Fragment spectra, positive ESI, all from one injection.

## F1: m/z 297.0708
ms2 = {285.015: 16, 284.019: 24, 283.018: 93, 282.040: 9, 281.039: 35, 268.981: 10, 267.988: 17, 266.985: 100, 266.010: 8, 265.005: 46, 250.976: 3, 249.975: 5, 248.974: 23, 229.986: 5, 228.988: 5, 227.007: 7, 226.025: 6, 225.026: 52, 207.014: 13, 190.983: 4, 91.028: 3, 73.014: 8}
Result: Likely metal adduct ion. Confidence 0.70. Elutes at 347 s.

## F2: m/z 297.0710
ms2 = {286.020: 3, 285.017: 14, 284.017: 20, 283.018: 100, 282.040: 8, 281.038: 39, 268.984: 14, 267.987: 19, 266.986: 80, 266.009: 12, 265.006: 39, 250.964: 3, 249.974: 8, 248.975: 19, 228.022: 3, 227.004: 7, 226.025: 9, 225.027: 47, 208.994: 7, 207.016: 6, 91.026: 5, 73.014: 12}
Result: Likely metal adduct ion. Confidence 0.70. Elutes at 344 s.

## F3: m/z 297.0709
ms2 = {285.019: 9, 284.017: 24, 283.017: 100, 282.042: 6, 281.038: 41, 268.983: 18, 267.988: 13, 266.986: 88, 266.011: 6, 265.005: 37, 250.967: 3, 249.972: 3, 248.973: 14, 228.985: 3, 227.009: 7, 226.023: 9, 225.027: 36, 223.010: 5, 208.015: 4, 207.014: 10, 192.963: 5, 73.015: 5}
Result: Likely metal adduct ion. Confidence 0.70. Elutes at 319 s.

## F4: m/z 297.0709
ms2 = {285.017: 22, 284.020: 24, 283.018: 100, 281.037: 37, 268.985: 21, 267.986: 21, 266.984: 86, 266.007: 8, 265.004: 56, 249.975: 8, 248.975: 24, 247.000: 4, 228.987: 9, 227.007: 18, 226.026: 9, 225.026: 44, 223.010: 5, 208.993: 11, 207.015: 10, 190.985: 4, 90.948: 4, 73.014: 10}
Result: Likely metal adduct ion. Confidence 0.70. Elutes at 348 s.

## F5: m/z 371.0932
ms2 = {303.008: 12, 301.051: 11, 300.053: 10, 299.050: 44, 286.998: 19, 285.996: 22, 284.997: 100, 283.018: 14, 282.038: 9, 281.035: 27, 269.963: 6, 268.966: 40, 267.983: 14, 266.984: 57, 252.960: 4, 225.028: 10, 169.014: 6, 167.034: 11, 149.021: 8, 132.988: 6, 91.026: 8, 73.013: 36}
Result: Probably not a sample metabolite as such: iron adduct ion, FeC14H23N2O6+. This scan alone may not settle the call. Confidence 0.62. Elutes at 344 s.

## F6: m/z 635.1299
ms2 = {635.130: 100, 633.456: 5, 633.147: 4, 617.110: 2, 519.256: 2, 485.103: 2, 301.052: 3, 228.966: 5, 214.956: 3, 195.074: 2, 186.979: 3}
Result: Likely inorganic or metal-containing ion. This scan alone may not settle the call. Confidence 0.78. Elutes at 361 s.

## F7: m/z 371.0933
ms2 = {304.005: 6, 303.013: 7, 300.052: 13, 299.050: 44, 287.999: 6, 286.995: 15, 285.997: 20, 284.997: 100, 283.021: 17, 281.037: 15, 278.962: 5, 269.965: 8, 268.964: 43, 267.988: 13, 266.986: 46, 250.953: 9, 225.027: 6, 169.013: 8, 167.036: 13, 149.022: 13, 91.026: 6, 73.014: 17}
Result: Probably not a sample metabolite as such: iron adduct ion, FeC14H23N2O6+. This scan alone may not settle the call. Confidence 0.63. Elutes at 347 s.

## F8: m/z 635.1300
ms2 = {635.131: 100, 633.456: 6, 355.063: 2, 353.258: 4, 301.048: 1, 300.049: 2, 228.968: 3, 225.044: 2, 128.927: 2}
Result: Likely inorganic or metal-containing ion. This scan alone may not settle the call. Confidence 0.78. Elutes at 357 s.

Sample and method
MS platform: impact HD
Run type: blank
Dataset: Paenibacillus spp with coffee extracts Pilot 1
